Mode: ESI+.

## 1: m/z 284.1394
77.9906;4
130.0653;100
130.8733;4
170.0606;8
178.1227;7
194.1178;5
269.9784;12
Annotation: Tentatively cyclo(L-Trp-L-Pro), O=C1NC(Cc2c[nH]c3ccccc23)C(=O)N2CCCC12 or a related isomer (C16H17N3O2, [M+H]+). Confidence 0.55. Observed at 2.6 min.
Structure candidates for C16H17N3O2 [M+H]+, most likely first: cyclo(L-Trp-L-Pro), O=C1NC(Cc2c[nH]c3ccccc23)C(=O)N2CCCC12 (0.55) | O=C1NC(Cc2cc3ccccc3[nH]2)C(=O)N2CCCC12 (0.03) | something else (0.42)
Assigned peaks: 130.0653 = C9H8N+ | 170.0606 = C11H8NO+

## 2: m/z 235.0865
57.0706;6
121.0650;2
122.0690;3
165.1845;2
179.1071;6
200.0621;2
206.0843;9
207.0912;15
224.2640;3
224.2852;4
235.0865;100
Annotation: Tentative composition C15H11N2O+. Observed at 2.6 min.

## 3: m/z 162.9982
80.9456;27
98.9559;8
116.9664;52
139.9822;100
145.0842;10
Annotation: Likely inorganic or metal-containing ion. Confidence 0.80. Observed at 2.6 min.

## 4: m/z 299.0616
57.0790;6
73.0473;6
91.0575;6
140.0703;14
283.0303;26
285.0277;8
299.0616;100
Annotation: Tentative composition C12H16N2O3PS+. This scan alone may not settle the call. Observed at 2.7 min.

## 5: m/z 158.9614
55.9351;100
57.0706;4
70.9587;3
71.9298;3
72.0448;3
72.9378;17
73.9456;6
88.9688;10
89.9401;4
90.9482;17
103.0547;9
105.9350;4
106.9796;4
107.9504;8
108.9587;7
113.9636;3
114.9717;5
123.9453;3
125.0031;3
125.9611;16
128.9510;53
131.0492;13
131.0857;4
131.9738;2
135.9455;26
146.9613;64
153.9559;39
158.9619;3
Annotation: Likely inorganic or metal-containing ion. Confidence 0.80. Observed at 2.8 min.

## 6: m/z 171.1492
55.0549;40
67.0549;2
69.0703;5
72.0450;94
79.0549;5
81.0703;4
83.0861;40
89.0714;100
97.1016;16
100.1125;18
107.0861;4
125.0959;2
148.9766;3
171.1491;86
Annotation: C9H19N2O+; most likely C9H18N2O as [M+H]+. No structure assigned. Confidence 0.88. Observed at 2.8 min.
Structure candidates for C9H18N2O [M+H]+, most likely first: 3-Cyclohexyl-1,1-dimethylurea, CN(C)C(=O)NC1CCCCC1 (0.27) | something else (0.73)
Assigned peaks: 55.0549 = C4H7+ | 69.0703 = C5H9+ | 72.0450 = C3H6NO+ | 79.0549 = C6H7+ | 83.0861 = C6H11+ | 89.0714 = C3H9N2O+ | 97.1016 = C7H13+ | 100.1125 = C6H14N+ | 171.1491 = precursor

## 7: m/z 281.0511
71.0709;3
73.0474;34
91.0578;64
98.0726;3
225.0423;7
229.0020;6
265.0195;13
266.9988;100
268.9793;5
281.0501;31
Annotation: Likely siloxane background ion. Confidence 0.95. Observed at 2.8 min.

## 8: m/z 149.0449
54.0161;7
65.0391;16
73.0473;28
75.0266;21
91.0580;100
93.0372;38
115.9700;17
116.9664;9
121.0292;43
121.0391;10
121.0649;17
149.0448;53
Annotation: No confident formula. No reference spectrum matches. Observed at 2.8 min.

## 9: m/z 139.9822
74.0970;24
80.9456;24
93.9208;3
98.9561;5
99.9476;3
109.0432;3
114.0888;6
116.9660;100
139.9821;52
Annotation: Likely inorganic or metal-containing ion. Confidence 0.80. Observed at 2.9 min.

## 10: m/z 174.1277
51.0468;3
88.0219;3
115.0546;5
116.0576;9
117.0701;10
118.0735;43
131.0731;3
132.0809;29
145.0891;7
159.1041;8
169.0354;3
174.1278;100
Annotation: C12H16N+; most likely C12H15N as [M+H]+. No structure assigned. Confidence 0.79. Observed at 3.1 min.
Structure candidates for C12H15N [M+H]+, most likely first: 2,2,4-Trimethyl-1,2-dihydroquinoline, CC1=CC(C)(C)Nc2ccccc21 (0.21) | 3-butyl-1H-indole, CCCCc1c[nH]c2ccccc12 (0.04) | 3-(2-methylpropyl)-1H-indole, CC(C)Cc1c[nH]c2ccccc12 (0.03) | something else (0.72)
Assigned peaks: 115.0546 = C9H7+ | 117.0701 = C9H9+ | 132.0809 = C9H10N+ | 145.0891 = C10H11N+• | 159.1041 = C11H13N+• | 174.1278 = precursor

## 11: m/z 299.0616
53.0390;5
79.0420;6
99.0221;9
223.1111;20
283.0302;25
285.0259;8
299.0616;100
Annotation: Tentative composition C12H16N2O3PS+. This scan alone may not settle the call. Observed at 3.1 min.

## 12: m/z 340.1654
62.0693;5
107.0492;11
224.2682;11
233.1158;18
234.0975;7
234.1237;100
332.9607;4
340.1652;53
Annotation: C19H22N3O3+; most likely C19H21N3O3 as [M+H]+. No structure assigned. Confidence 0.78. Observed at 3.1 min.
Assigned peaks: 107.0492 = C7H7O+ | 233.1158 = C12H15N3O2+• | 234.1237 = C12H16N3O2+ | 340.1652 = precursor

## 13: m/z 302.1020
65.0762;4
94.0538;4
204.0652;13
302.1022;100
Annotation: Tentative composition C16H16NO5+. This ion alone may not settle the call. Confidence 0.88. Observed at 3.1 min.
Assigned peaks: 204.0652 = C11H10NO3+ | 302.1022 = precursor

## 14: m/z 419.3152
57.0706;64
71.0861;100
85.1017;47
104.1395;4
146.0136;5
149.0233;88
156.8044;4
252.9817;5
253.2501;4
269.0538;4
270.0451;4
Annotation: C26H43O4+; most likely C26H42O4 as [M+H]+. No structure assigned. Confidence 0.97. Observed at 3.1 min.
Structure candidates for C26H42O4 [M+H]+, most likely first: Diisononyl phthalate, CC(C)CCCCCCOC(=O)c1ccccc1C(=O)OCCCCCCC(C)C (0.30) | Bis(3,5,5-trimethylhexyl) phthalate, CC(CCOC(=O)c1ccccc1C(=O)OCCC(C)CC(C)(C)C)CC(C)(C)C (0.05) | bis(2,4-dimethylheptyl) benzene-1,2-dicarboxylate, CCCC(C)CC(C)COC(=O)c1ccccc1C(=O)OCC(C)CC(C)CCC (0.03) | something else (0.62)
Assigned peaks: 57.0706 = C4H9+ | 71.0861 = C5H11+ | 85.1017 = C6H13+ | 149.0233 = C8H5O3+

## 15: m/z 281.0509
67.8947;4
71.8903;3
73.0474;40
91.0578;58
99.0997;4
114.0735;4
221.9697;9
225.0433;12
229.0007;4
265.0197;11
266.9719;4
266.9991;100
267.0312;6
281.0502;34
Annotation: Likely siloxane background ion. Confidence 0.95. Observed at 3.1 min.

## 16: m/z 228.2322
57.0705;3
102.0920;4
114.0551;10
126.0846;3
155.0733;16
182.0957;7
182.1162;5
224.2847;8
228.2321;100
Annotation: Tentative composition C14H30NO+. Observed at 3.2 min.

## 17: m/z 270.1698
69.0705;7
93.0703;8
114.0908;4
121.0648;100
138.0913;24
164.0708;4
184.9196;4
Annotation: C14H24NO4+; most likely C14H23NO4 as [M+H]+. No structure assigned. Confidence 0.78. Observed at 3.2 min.
Assigned peaks: 69.0705 = C5H9+ | 93.0703 = C7H9+ | 121.0648 = C8H9O+ | 138.0913 = C8H12NO+

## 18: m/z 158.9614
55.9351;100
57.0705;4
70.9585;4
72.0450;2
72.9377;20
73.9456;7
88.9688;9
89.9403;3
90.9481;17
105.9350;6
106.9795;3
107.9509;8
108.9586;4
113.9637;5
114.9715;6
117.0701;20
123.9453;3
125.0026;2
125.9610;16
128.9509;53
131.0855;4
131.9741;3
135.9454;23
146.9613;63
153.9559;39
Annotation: Likely inorganic or metal-containing ion. Confidence 0.80. Observed at 3.2 min.

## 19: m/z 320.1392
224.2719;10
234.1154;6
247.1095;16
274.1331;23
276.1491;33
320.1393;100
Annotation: Tentative composition C19H18N3O2+. Observed at 3.3 min.

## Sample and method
Listed for the study as a whole: Botrytis cinerea, Bacillus subtilis
MS platform: Q Exactive HF
This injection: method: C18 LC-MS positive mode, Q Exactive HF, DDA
Project: Botrytis-Bacillus - Interaction
Repository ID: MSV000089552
